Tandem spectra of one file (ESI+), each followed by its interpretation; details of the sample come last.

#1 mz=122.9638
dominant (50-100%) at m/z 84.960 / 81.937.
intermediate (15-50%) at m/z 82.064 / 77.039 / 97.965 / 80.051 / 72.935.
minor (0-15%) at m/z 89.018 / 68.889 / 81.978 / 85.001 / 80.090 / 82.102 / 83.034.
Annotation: Likely inorganic or metal-containing ion. Retention time: 412 s.

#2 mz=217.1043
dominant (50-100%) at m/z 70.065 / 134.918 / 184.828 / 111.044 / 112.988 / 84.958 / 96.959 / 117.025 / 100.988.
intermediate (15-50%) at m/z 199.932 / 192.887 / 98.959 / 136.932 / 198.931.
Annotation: Unassigned. Retention time: 413 s.

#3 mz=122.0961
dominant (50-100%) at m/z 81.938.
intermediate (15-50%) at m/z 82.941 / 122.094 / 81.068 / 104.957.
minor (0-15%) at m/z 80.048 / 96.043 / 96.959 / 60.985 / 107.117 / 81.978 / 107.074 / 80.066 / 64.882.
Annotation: Ion formula probably C8H12N+. This scan alone may not settle the call. Much of the strong signal is not assigned to this ion. Retention time: 413 s.

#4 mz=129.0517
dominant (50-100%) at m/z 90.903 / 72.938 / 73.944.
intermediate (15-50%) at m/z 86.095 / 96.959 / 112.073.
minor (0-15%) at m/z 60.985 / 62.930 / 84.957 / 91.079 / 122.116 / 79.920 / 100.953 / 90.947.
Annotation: Likely inorganic or metal-containing ion. This scan alone may not settle the call. Retention time: 413 s.

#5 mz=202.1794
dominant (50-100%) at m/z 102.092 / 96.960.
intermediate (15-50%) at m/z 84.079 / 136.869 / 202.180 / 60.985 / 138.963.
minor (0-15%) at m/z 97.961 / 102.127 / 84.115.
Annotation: Likely 4-Hydroxy-1-(2-hydroxyethyl)-2,2,6,6-tetramethylpiperidine, CC1(C)CC(O)CC(C)(C)N1CCO (C11H23NO2, [M+H]+). Retention time: 413 s.

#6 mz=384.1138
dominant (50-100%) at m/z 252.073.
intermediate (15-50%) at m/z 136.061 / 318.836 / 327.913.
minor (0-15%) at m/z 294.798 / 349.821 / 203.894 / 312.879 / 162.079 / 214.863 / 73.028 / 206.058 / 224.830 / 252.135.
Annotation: Likely S-N6-succinyladenosine, O=C(O)CC(Nc1ncnc2c1ncn2C1OC(CO)C(O)C1O)C(=O)O (C14H17N5O8, [M+H]+). Retention time: 416 s.
Candidates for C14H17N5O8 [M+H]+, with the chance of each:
- S-N6-succinyladenosine, O=C(O)CC(Nc1ncnc2c1ncn2C1OC(CO)C(O)C1O)C(=O)O 83%
- none of these 17%
Peak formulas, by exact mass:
- 252.073 = C9H10N5O4+
- 136.061 = C5H6N5+ protonated adenine
- 73.028 = C3H5O2+

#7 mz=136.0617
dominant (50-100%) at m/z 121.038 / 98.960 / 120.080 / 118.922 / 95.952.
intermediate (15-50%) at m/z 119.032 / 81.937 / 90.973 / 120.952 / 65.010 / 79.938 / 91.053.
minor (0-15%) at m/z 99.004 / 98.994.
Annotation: The ion is C5H6N5+. Much of the strong signal is not assigned to this ion. Retention time: 416 s.

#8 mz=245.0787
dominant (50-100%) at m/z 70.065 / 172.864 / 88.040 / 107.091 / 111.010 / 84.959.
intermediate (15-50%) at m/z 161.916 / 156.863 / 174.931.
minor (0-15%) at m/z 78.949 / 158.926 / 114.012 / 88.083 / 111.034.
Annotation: No annotation. Retention time: 418 s.

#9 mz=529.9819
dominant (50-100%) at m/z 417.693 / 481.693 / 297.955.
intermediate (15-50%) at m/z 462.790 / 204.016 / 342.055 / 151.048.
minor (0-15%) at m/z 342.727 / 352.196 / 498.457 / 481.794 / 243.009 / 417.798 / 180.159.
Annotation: Likely inorganic or metal-containing ion. Retention time: 419 s.

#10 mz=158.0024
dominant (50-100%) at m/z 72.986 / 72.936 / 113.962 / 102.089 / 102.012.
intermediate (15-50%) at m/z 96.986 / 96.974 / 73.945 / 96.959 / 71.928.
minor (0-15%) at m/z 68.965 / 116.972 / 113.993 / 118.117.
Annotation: Likely inorganic or metal-containing ion. Retention time: 421 s.

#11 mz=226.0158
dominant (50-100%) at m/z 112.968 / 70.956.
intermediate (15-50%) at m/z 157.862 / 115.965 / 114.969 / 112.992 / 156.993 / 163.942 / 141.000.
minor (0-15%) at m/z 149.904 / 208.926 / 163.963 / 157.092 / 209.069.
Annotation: Likely inorganic or metal-containing ion. Retention time: 421 s.

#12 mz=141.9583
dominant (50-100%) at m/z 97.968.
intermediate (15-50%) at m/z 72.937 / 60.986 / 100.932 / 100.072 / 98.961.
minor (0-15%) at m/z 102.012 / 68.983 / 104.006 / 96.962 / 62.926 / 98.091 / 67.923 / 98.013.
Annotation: Likely inorganic or metal-containing ion. Retention time: 423 s.

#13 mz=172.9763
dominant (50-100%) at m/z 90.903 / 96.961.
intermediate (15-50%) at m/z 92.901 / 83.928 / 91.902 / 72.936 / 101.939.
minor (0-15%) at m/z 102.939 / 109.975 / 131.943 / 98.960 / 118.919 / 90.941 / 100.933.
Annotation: Likely inorganic or metal-containing ion. Retention time: 424 s.

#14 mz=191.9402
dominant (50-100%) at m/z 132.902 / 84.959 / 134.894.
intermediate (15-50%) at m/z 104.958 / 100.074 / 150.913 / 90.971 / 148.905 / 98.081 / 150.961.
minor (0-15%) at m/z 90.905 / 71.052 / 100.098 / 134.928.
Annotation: Likely inorganic or metal-containing ion. Retention time: 424 s.

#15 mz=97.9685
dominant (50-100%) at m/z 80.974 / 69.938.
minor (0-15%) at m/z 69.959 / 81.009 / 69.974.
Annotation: Likely inorganic or metal-containing ion. Retention time: 426 s.

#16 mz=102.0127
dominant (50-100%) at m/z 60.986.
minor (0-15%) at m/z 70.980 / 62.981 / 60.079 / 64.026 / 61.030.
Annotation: Likely inorganic or metal-containing ion. Retention time: 426 s.

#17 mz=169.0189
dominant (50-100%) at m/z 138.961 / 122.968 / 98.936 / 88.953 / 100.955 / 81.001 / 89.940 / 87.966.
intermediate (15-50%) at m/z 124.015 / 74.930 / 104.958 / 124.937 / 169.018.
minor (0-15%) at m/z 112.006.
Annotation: Likely inorganic or metal-containing ion. Retention time: 427 s.

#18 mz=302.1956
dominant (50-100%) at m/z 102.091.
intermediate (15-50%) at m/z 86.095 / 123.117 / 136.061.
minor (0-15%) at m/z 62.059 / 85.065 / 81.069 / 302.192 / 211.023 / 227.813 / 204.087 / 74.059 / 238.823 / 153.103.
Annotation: Ion formula probably C15H28NO5+. Retention time: 429 s.
Candidates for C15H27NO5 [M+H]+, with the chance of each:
- CC1(C)CC(OC(=O)CCC(=O)O)CC(C)(C)N1CCO 17%
- CCON1C(C)(C)CC(OC(=O)CCC(=O)O)CC1(C)C 4%
- none of these 79%
Peak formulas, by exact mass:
- 302.192 = C15H28NO5+ precursor
- 204.087 = C8H14NO5+
- 136.061 = C4H10NO4+
- 123.117 = C9H15+
- 102.091 = C5H12NO+
- 86.095 = C5H12N+
- 85.065 = C5H9O+
- 81.069 = C6H9+
- 62.059 = C2H8NO+

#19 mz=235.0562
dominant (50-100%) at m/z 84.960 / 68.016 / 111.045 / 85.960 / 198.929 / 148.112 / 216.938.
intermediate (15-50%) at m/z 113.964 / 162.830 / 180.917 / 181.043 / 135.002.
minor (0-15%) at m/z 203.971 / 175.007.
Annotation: Unknown. Retention time: 432 s.

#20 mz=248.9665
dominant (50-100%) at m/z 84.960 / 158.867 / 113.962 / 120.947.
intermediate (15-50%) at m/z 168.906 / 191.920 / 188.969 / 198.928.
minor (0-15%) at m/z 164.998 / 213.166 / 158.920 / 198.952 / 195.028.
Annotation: Likely inorganic or metal-containing ion. Retention time: 432 s.

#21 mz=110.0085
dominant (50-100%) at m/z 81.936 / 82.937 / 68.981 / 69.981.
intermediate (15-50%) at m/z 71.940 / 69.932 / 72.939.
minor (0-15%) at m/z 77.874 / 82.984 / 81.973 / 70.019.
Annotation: Likely inorganic or metal-containing ion. Retention time: 434 s.

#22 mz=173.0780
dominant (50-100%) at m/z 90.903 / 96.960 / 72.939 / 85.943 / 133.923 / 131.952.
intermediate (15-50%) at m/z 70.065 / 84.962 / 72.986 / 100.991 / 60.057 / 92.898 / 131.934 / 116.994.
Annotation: Likely inorganic or metal-containing ion. This scan alone may not settle the call. Retention time: 434 s.

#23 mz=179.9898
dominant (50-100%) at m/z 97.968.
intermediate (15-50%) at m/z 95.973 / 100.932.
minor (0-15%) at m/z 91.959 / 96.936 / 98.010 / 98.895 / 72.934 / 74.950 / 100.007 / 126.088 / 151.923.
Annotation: Likely inorganic or metal-containing ion. Retention time: 435 s.

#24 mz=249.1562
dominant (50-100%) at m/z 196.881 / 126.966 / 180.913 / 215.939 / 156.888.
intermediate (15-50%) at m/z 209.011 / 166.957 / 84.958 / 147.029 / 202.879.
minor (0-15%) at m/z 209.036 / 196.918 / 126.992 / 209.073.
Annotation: Ion formula probably C12H22N2NaO2+. Another ion of the same compound would help confirm this. Much of the strong signal is not assigned to this ion. Retention time: 435 s.

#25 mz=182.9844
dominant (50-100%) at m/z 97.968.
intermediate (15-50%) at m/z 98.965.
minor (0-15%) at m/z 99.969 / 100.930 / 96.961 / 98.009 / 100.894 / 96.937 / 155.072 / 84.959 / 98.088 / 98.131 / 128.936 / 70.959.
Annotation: Likely inorganic or metal-containing ion. Retention time: 437 s.

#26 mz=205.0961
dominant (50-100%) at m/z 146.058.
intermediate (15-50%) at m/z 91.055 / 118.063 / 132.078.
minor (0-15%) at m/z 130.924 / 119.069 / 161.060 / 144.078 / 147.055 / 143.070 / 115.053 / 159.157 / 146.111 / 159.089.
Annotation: The ion is C11H13N2O2+. This scan alone may not settle the call. Much of the strong signal is not assigned to this ion. Retention time: 440 s.

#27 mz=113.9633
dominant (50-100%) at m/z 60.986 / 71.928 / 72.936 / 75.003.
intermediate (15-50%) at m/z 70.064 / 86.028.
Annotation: Likely inorganic or metal-containing ion. Retention time: 445 s.

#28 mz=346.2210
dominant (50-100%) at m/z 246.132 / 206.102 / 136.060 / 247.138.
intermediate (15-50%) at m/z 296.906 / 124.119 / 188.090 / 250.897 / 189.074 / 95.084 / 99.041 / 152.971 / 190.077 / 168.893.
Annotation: Ion formula probably C17H32NO6+. This scan alone may not settle the call. Much of the strong signal is not assigned to this ion. Retention time: 446 s.

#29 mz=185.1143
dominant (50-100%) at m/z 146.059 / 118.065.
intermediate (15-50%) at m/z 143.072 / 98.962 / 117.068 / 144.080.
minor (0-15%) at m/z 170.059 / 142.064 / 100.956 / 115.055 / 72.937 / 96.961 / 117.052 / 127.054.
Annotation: Not annotated. Retention time: 446 s.

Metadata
Species: Homo sapiens
Instrument: 6540 Q-TOF LC/MS
Time: 16 h
Material: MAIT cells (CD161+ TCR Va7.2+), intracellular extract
Treatment: IL-12/IL-18 plus anti-CD3/CD28
Title: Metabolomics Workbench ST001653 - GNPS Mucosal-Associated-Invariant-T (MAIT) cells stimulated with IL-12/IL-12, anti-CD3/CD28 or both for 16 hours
